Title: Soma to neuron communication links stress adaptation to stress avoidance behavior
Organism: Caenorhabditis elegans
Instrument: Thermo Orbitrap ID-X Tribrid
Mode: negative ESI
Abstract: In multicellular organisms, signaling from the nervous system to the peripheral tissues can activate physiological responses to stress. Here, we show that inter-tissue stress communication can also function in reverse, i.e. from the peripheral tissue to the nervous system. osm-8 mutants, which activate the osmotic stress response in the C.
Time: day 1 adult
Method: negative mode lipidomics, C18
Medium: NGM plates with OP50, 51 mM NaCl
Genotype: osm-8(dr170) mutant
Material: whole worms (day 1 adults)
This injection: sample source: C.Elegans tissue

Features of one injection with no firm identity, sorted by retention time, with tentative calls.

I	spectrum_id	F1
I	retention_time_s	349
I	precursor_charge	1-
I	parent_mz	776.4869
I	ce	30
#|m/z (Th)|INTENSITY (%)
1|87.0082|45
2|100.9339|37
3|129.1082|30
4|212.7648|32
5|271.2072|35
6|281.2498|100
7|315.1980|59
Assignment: Tentative composition C43H71NO9P-. This ion alone may not settle the call.

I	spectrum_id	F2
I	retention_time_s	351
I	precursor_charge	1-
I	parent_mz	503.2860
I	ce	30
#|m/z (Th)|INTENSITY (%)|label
1|56.0841|35|
2|59.0138|100|C2H3O2-
3|87.0091|48|C3H3O3-
4|113.0617|43|C6H9O2-
5|287.2401|35|
Assignment: Tentative composition C25H43O10-. This ion alone may not settle the call. The spectrum may be mixed.

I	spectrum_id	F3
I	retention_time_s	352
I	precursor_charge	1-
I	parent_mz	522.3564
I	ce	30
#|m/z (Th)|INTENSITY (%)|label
1|61.9884|78|
2|196.5396|39|
3|325.3121|100|C21H41O2-
4|391.7440|41|
Assignment: Tentative composition C26H53NO7P-.

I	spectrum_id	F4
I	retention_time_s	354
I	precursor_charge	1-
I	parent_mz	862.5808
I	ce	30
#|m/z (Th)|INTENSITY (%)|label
1|154.0993|14|
2|158.9753|14|
3|159.0844|15|
4|267.2326|100|C17H31O2-
5|295.2275|89|C18H31O3-
6|302.7205|14|
7|517.9617|15|
8|788.5532|21|
Assignment: Tentative composition C45H85NO12P-.

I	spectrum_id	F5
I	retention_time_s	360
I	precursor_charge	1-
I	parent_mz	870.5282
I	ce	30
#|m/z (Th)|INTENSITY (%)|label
1|168.0432|15|C4H11NO4P-
2|243.2120|18|C18H27-
3|257.2271|20|C19H29-
4|287.2015|96|C19H27O2-
5|295.8502|10|
6|301.2177|100|C20H29O2-
7|494.2670|13|C26H41NO6P-
8|796.4872|24|
Assignment: Tentative composition C49H77NO10P-.

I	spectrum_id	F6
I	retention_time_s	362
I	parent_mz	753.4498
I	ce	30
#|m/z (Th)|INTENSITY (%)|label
1|102.1906|23|
2|156.6480|25|
3|176.3583|26|
4|279.2316|24|
5|301.2183|100|C20H29O2-
Assignment: Tentatively CCC=CCC=CCC=CCC=CCC=CCCCC(=O)OCC(COP(=O)(O)OC)OC(=O)CCCC=CCC=CCC=CCC=CCC=CCC or a related isomer (C44H67O8P, [M-H]-). A better scan would help confirm this.
Possible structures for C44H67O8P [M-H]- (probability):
- CCC=CCC=CCC=CCC=CCC=CCCCC(=O)OCC(COP(=O)(O)OC)OC(=O)CCCC=CCC=CCC=CCC=CCC=CCC: 58%
- other: 42%

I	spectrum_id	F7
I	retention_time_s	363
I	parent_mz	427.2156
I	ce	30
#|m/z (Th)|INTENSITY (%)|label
1|59.0138|5|C2H3O2-
2|121.0286|4|C7H5O2-
3|131.0871|4|C10H11-
4|152.0575|4|
5|236.1352|4|
6|382.3611|4|
7|427.2165|100|precursor
Assignment: Tentatively Lobuprofen, CC(C)Cc1ccc(C(C)C(=O)OCCN2CCN(c3cccc(Cl)c3)CC2)cc1 or a related isomer (C25H33ClN2O2, [M-H]-). The spectrum may be mixed.
Possible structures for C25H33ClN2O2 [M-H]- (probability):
- Lobuprofen, CC(C)Cc1ccc(C(C)C(=O)OCCN2CCN(c3cccc(Cl)c3)CC2)cc1: 44%
- other: 56%

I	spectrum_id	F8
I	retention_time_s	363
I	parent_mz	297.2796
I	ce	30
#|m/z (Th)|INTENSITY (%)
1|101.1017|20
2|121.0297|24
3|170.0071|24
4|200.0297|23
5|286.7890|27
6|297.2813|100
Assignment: Tentative composition C19H37O2-. A better scan would help confirm this. The spectrum may be mixed.

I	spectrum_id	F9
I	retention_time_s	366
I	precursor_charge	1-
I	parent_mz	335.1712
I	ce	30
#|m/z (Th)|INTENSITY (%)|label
1|57.0348|67|C3H5O-
2|59.0137|100|C2H3O2-
3|82.9995|63|H3O5-
4|100.0845|63|
5|156.0402|61|
6|204.8552|57|
Assignment: Tentative composition C15H27O8-. This ion alone may not settle the call.

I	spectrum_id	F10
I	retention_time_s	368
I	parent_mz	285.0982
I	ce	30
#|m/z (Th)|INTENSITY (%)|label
1|51.0288|34|
2|59.0139|100|C2H3O2-
3|59.0883|38|
4|87.0090|65|C3H3O3-
5|124.0672|37|
6|240.8076|39|
Assignment: Composition C13H17O7-; not identified further. A better scan would help confirm this. The spectrum may be mixed.

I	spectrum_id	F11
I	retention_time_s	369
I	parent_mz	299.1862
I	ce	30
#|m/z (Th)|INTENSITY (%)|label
1|59.0139|76|C2H3O2-
2|87.0086|26|C3H3O3-
3|99.0445|23|C5H7O2-
4|217.0033|100|
5|299.1878|79|precursor
Assignment: Tentative composition C16H27O5-. The spectrum may be mixed.

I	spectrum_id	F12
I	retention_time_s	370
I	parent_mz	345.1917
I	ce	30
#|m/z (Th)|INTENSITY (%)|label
1|59.0140|100|C2H3O2-
2|66.0062|15|
3|87.0088|34|C3H3O3-
4|97.0285|16|
5|104.9952|15|
6|123.8308|17|
7|143.0720|20|C7H11O3-
8|267.1628|16|
Assignment: Tentative composition C17H29O7-. The spectrum may be mixed.

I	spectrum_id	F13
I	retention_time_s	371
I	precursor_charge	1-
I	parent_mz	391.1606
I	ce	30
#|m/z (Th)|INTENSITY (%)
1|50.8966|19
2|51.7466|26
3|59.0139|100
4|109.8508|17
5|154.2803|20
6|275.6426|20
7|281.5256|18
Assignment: Tentative composition C17H27O10-. Some main peaks are unassigned, so the spectrum may be mixed. The spectrum may be mixed.

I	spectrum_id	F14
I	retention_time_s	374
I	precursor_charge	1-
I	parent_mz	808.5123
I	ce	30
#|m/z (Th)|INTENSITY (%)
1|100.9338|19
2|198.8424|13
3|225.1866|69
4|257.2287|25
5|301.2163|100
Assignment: Tentative composition C44H75NO10P-.

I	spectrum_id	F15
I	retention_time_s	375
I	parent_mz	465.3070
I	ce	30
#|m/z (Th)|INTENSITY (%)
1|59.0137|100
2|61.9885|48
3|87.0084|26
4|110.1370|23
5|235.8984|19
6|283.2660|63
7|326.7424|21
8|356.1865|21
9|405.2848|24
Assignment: No annotation.

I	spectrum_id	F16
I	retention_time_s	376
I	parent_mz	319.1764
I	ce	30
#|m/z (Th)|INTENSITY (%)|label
1|59.0138|100|C2H3O2-
2|61.9885|24|
3|73.0296|20|C3H5O2-
4|125.9825|19|
5|240.0994|17|
6|311.6913|18|
Assignment: Composition C15H27O7-; not identified further. A better scan would help confirm this. The spectrum may be mixed.

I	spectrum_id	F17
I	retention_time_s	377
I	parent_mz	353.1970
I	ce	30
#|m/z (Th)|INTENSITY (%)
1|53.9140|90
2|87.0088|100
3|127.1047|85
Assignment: Tentative composition C19H29O6-.

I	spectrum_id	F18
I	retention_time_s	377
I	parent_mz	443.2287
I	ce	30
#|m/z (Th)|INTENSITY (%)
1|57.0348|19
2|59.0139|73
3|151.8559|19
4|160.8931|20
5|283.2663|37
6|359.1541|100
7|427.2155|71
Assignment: Tentative composition C22H35O9-. This ion alone may not settle the call. Some main peaks are unassigned, so the spectrum may be mixed. The spectrum may be mixed.

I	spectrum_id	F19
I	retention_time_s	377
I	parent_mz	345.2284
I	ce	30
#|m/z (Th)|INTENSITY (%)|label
1|57.0346|15|C3H5O-
2|59.0137|100|C2H3O2-
3|87.0088|34|C3H3O3-
4|88.9847|12|
5|97.0659|17|C6H9O-
6|99.0451|17|C5H7O2-
7|143.0719|16|C7H11O3-
8|283.2633|16|
Assignment: Tentative composition C18H33O6-.
